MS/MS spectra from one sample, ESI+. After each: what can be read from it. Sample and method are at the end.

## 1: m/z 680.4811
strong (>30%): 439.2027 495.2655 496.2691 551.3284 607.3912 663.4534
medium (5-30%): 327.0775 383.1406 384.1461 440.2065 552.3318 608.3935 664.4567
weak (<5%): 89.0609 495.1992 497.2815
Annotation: [M+NH4]+ of C42H63O4P, probably Tris(2,4-di-tert-butylphenyl)phosphate, CC(C)(C)c1ccc(OP(=O)(Oc2ccc(C(C)(C)C)cc2C(C)(C)C)Oc2ccc(C(C)(C)C)cc2C(C)(C)C)c(C(C)(C)C)c1. Likely class: Organic phosphoric acids and derivatives. Confidence 0.86. Eluted at 6.1 min.
Fragment ions: 327.0775: C18H16O4P+ | 383.1406: C22H24O4P+ | 439.2027: C26H32O4P+ | 495.2655: C30H40O4P+ | 497.2815: C30H42O4P+ | 551.3284: C34H48O4P+ | 607.3912: C38H56O4P+ (loss of C4H11N) | 663.4534: C42H64O4P+ (loss of NH3)
Candidates for C42H63O4P [M+NH4]+, with the chance of each: Tris(2,4-di-tert-butylphenyl)phosphate, CC(C)(C)c1ccc(OP(=O)(Oc2ccc(C(C)(C)C)cc2C(C)(C)C)Oc2ccc(C(C)(C)C)cc2C(C)(C)C)c(C(C)(C)C)c1 (86%) | not listed (14%)

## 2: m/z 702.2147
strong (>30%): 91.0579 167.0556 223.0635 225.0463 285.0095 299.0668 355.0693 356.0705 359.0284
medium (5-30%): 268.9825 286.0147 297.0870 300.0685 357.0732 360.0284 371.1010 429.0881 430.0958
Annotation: Likely siloxane background ion. Confidence 0.95. Eluted at 6.1 min.

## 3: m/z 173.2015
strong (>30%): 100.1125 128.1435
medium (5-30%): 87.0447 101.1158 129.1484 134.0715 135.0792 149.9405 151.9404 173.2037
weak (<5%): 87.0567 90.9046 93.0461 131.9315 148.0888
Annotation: Tentative composition C10H25N2+. This spectrum alone may not be enough to confirm it. Confidence 0.73. Eluted at 6.2 min.
Fragment ions: 100.1125: C6H14N+ (loss of C4H11N) | 128.1435: C8H18N+ (loss of C2H7N) | 173.2037: C10H25N2+ precursor

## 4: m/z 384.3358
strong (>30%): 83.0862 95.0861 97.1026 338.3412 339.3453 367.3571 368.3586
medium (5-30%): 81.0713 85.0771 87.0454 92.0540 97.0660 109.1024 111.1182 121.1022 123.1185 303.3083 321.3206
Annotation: Fragments with one fitting formula: 121.1022 C9H13+, 109.1024 C8H13+, 95.0861 C7H11+, 85.0771 C4H9N2+, 83.0862 C6H11+. No confident formula. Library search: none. Eluted at 6.2 min.

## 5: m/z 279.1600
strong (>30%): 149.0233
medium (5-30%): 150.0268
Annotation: [M+H]+ of C16H22O4; a weak lead is Dibutyl phthalate, CCCCOC(=O)c1ccccc1C(=O)OCCCC or something close to it. Confidence 0.62. Eluted at 6.2 min.
Fragment ions: 149.0233: C8H5O3+
Candidates for C16H22O4 [M+H]+, with the chance of each: Dibutyl phthalate, CCCCOC(=O)c1ccccc1C(=O)OCCCC (62%) | Diisobutyl phthalate, CC(C)COC(=O)c1ccccc1C(=O)OCC(C)C (11%) | not listed (27%)

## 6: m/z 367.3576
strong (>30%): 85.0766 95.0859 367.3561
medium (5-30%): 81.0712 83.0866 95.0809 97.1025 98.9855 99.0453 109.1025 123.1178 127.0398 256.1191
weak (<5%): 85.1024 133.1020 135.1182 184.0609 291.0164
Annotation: Fragments with one fitting formula: 127.0398 C6H7O3+, 99.0453 C5H7O2+, 95.0859 C7H11+, 85.0766 C4H9N2+, 83.0866 C6H11+. No confident formula. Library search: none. Eluted at 6.2 min.

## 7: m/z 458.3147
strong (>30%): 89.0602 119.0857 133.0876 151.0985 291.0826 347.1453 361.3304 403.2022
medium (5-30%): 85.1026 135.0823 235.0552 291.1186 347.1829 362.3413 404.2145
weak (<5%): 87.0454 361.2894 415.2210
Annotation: Ion formula C21H48NO7S+; adduct and structure open. This scan alone may not settle the call. Eluted at 6.2 min.

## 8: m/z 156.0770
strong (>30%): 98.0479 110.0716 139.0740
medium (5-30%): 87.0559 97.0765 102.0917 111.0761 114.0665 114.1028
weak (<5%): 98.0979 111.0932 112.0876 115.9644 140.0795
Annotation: [M+H]+ of C6H9N3O2, probably histidine, NC(Cc1c[nH]cn1)C(=O)O. Confidence 0.75. Eluted at 6.2 min.
Fragment ions: 87.0559: C3H7N2O+ (loss of C3H3NO) | 97.0765: C5H9N2+ (loss of CHNO2) | 110.0716: C5H8N3+ histidine immonium | 114.0665: C4H8N3O+ (loss of C2H2O) | 139.0740: C6H9N3O+•
Candidates for C6H9N3O2 [M+H]+, with the chance of each: histidine, NC(Cc1c[nH]cn1)C(=O)O (75%) | not listed (25%)

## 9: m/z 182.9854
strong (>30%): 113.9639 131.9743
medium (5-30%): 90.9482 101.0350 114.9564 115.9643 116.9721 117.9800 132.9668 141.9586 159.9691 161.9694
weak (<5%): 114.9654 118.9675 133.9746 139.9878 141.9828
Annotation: Likely inorganic or metal-containing ion. Confidence 0.80. Eluted at 6.2 min.

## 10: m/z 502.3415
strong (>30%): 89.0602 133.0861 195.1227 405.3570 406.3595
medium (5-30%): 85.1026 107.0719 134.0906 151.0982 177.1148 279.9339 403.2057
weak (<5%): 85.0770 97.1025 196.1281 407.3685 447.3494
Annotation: [M+NH4]+ of C23H48O8S; a weak lead is CCCCCCCCCCCCCCCOCCOCCOCCOCCOS(=O)(=O)O or something close to it. Confidence 0.65. Eluted at 6.2 min.
Fragment ions: 89.0602: C4H9O2+ | 133.0861: C6H13O3+ | 177.1148: C11H15NO+• | 195.1227: C8H19O5+ | 405.3570: C23H49O5+ (loss of H3NO3S)
Candidates for C23H48O8S [M+NH4]+, with the chance of each: CCCCCCCCCCCCCCCOCCOCCOCCOCCOS(=O)(=O)O (65%) | not listed (35%)

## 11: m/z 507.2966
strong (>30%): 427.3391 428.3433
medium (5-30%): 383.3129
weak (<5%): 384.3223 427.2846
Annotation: [M+Na]+ of C23H48O8S; a weak lead is CCCCCCCCCCCCCCCOCCOCCOCCOCCOS(=O)(=O)O or something close to it. Confidence 0.69. Eluted at 6.2 min.
Fragment ions: 383.3129: C21H44NaO4+ | 427.2846: C22H44NaO4S+ (loss of CH4O4) | 427.3391: C23H48NaO5+ (loss of SO3)
Candidates for C23H48O8S [M+Na]+, with the chance of each: CCCCCCCCCCCCCCCOCCOCCOCCOCCOS(=O)(=O)O (69%) | not listed (31%)

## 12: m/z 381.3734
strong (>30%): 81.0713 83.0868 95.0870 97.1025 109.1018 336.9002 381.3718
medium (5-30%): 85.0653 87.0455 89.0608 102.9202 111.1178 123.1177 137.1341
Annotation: Fragments with one fitting formula: 111.1178 C8H15+, 109.1018 C8H13+, 89.0608 C4H9O2+, 85.0653 C5H9O+. No confident formula. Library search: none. Eluted at 6.3 min.

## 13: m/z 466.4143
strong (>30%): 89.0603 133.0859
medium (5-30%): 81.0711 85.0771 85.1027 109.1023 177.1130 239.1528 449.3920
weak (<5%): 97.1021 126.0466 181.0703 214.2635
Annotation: Fragments with one fitting formula: 109.1023 C8H13+, 89.0603 C4H9O2+, 85.0771 C4H9N2+. Often a marker: 89.0603 (polyethylene glycol unit); isomers are possible. No confident formula. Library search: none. Eluted at 6.3 min.

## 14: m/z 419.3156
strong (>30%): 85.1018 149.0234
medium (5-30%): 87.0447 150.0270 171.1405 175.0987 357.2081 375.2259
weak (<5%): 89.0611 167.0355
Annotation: [M+H]+ of C26H42O4; a weak lead is Diisononyl phthalate, CC(C)CCCCCCOC(=O)c1ccccc1C(=O)OCCCCCCC(C)C or something close to it. Confidence 0.55. Eluted at 6.3 min.
Fragment ions: 85.1018: C6H13+ | 87.0447: C4H7O2+ | 149.0234: C8H5O3+
Candidates for C26H42O4 [M+H]+, with the chance of each: Diisononyl phthalate, CC(C)CCCCCCOC(=O)c1ccccc1C(=O)OCCCCCCC(C)C (55%) | Dinonyl phthalate, CCCCCCCCCOC(=O)c1ccccc1C(=O)OCCCCCCCCC (4%) | not listed (41%)

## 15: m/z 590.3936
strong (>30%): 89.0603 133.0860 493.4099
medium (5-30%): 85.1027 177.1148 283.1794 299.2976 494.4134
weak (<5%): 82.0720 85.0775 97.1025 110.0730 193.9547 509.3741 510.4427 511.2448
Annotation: Tentative composition C27H60NO10S+. Confidence 0.63. Eluted at 6.3 min.
Fragment ions: 89.0603: C4H9O2+ | 97.1025: C7H13+ | 133.0860: C6H13O3+ | 177.1148: C11H15NO+• | 283.1794: C15H25NO4+• | 493.4099: C27H57O7+ (loss of H3NO3S)

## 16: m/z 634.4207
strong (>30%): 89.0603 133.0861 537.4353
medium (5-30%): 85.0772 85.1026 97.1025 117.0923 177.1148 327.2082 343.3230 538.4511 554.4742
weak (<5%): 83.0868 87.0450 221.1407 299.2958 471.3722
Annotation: Ion C29H64NO11S+, likely [M+NH4]+ of C29H60O11S; structure open. Confidence 0.85. Eluted at 6.3 min.
Fragment ions: 83.0868: C6H11+ | 89.0603: C4H9O2+ | 117.0923: C6H13O2+ | 133.0861: C6H13O3+ | 177.1148: C11H15NO+• | 299.2958: C19H39O2+ | 343.3230: C21H43O3+ | 471.3722: C27H51O6+ | 537.4353: C29H61O8+ (loss of H3NO3S)
Candidates for C29H60O11S [M+NH4]+, with the chance of each: CCCCCCCCCCCCCCCOCCOCCOCCOCCOCCOCCOCCOS(=O)(=O)O (in silico) (15%) | not listed (85%)

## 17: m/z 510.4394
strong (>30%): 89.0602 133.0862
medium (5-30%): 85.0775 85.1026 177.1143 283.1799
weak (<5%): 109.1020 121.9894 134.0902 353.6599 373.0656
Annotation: Ion C27H60NO7+, likely [M+NH4]+ of C27H56O7; structure open. This scan alone may not settle the call. Confidence 0.78. Eluted at 6.3 min.
Fragment ions: 109.1020: C8H13+
Candidates for C27H56O7 [M+NH4]+, with the chance of each: CCCCCCCCCCCCCCCOCCOCCOCCOCCOCCOCCO (37%) | not listed (63%)

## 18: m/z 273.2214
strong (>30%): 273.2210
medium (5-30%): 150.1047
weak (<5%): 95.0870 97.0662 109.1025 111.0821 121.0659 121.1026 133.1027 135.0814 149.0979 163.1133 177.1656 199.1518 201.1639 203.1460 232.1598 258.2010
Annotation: Ion C19H29O+, likely [M+H]+ of C19H28O; structure open. Confidence 0.74. Eluted at 6.3 min.
Fragment ions: 109.1025: C8H13+ | 121.0659: C8H9O+ | 135.0814: C9H11O+ | 150.1047: C10H14O+• | 201.1639: C15H21+ (loss of C4H8O) | 273.2210: C19H29O+ precursor

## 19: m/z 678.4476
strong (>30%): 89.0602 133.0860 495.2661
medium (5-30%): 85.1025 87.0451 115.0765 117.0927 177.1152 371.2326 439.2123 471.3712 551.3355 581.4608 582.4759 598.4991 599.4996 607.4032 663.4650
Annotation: Ion C31H68NO12S+, likely [M+NH4]+ of C31H64O12S; structure open. This ion alone may not settle the call. Confidence 0.72. Eluted at 6.3 min.
Fragment ions: 87.0451: C4H7O2+ | 89.0602: C4H9O2+ | 115.0765: C6H11O2+ | 133.0860: C6H13O3+ | 177.1152: C11H15NO+•

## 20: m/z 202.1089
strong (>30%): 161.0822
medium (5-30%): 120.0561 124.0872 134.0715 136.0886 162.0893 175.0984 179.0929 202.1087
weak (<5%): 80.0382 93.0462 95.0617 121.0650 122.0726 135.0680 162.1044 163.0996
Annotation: Ion formula C10H12N5+; adduct and structure open. This scan alone may not settle the call. Confidence 0.98. Eluted at 6.3 min.
Fragment ions: 120.0561: C6H6N3+ (loss of C4H6N2) | 124.0872: C6H10N3+ (loss of C4H2N2) | 134.0715: C7H8N3+ (loss of C3H4N2) | 161.0822: C8H9N4+ (loss of C2H3N) | 175.0984: C9H11N4+ (loss of HCN) | 202.1087: C10H12N5+ precursor

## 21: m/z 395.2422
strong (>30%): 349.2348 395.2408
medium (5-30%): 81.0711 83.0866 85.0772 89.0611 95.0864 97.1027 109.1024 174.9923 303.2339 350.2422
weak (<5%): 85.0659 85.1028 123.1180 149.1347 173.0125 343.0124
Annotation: Fragments with one fitting formula: 95.0864 C7H11+, 85.0772 C4H9N2+, 85.0659 C5H9O+, 83.0866 C6H11+. No confident formula. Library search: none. Eluted at 6.3 min.

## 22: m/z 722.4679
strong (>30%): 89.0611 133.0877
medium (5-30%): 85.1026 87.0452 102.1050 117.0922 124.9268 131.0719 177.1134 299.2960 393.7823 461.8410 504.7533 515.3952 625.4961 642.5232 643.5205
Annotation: Fragments with one fitting formula: 117.0922 C6H13O2+, 87.0452 C4H7O2+. No confident formula. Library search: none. Eluted at 6.3 min.

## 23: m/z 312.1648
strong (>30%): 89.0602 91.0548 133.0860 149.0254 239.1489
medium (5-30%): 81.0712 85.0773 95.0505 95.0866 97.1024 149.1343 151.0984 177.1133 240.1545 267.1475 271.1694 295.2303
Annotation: Tentative composition C12H26NO8+. This spectrum alone may not be enough to confirm it. Confidence 0.69. Eluted at 6.3 min.
Fragment ions: 89.0602: C4H9O2+ | 91.0548: C7H7+ | 95.0866: C7H11+ | 97.1024: C7H13+ | 133.0860: C6H13O3+ | 177.1133: C8H17O4+ | 239.1489: C10H23O6+ (loss of C2H3NO2)

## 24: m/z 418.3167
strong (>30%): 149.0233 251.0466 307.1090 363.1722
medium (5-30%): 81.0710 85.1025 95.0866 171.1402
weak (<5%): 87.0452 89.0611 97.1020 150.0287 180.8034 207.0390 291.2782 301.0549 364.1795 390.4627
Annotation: Fragments with one fitting formula: 95.0866 C7H11+, 81.0710 C6H9+. No confident formula. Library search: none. Eluted at 6.4 min.

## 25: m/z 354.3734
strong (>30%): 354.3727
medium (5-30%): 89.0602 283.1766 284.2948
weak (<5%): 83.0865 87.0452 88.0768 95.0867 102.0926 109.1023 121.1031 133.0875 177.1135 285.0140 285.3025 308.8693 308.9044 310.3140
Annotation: Likely amylamine-C18:0, CCCCCCCCCCCCCCCCCC(=O)NCCCCC or a close isomer (C23H47NO, [M+H]+). Likely class: Fatty Acyls. Confidence 0.78. Eluted at 6.4 min.
Fragment ions: 83.0865: C6H11+ | 88.0768: C4H10NO+ | 95.0867: C7H11+ | 102.0926: C5H12NO+ | 109.1023: C8H13+ | 284.2948: C18H38NO+ (loss of C5H10) | 354.3727: C23H48NO+ precursor
Candidates for C23H47NO [M+H]+, with the chance of each: N-(3-methylbutyl)octadecanamide, CCCCCCCCCCCCCCCCCC(=O)NCCC(C)C (7%) | amylamine-C18:0, CCCCCCCCCCCCCCCCCC(=O)NCCCCC (5%) | CCCCCCCCCCCCCCCCCC(=O)NCC(C)CC (in silico) (4%) | not listed (84%)

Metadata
Listed for the study as a whole: Homo sapiens, environmental samples
MS platform: Orbitrap (Q-Exactive)
Preparation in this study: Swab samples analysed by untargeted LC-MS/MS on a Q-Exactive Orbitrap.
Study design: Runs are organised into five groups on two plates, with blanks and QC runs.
This injection: material: swab
